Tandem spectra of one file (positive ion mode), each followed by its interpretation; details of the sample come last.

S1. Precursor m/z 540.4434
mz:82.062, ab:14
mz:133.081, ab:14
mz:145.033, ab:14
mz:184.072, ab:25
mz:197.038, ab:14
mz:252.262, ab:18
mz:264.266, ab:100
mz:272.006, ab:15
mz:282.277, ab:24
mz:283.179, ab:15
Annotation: Best ion formula, uncertain: C28H62NO8+. A better scan would help confirm this. Elutes at 8.5 min.

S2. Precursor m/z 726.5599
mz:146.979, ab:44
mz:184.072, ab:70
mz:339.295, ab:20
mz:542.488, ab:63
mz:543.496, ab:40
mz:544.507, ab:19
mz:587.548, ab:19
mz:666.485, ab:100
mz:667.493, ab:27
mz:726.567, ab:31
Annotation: Formula: undetermined. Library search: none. Elutes at 9.4 min.

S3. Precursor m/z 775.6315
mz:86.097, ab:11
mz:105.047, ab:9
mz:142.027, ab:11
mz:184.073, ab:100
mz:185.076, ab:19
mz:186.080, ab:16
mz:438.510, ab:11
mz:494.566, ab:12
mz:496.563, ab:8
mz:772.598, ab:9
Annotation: Best ion formula, uncertain: C43H88N2O7P+. Elutes at 9.5 min.
Assigned peaks: 494.566: C34H72N+ | 86.097: C5H12N+

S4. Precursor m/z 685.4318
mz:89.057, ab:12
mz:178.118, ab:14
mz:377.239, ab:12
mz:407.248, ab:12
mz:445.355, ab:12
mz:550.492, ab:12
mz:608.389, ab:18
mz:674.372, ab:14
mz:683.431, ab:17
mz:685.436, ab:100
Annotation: Best ion formula, uncertain: C42H63NaO4P+. This ion alone may not settle the call. Elutes at 10.5 min.

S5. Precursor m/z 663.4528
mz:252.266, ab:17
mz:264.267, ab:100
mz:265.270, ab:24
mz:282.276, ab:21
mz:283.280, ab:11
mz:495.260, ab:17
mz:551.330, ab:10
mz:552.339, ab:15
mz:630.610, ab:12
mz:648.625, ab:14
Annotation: Ion formula C42H64O4P+; adduct and structure open. A better scan would help confirm this. Much of the strong signal is not assigned to this ion. Elutes at 10.5 min.

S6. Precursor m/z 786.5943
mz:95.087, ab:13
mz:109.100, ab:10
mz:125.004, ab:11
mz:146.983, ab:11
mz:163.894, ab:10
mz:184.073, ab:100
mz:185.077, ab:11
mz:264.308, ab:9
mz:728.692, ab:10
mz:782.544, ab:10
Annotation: Fragments with one fitting formula: 109.100 C8H13+. Formula: undetermined. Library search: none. Elutes at 11.9 min.

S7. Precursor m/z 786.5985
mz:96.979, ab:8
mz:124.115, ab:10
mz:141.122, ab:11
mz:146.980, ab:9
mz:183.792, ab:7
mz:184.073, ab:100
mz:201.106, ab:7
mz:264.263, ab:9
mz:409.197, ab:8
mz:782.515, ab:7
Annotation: Best ion formula, uncertain: C44H85NO8P+. Elutes at 12.8 min.

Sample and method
Acquired on: maXis
Run type: blank
Dataset: WinCF pH Experiments
MassIVE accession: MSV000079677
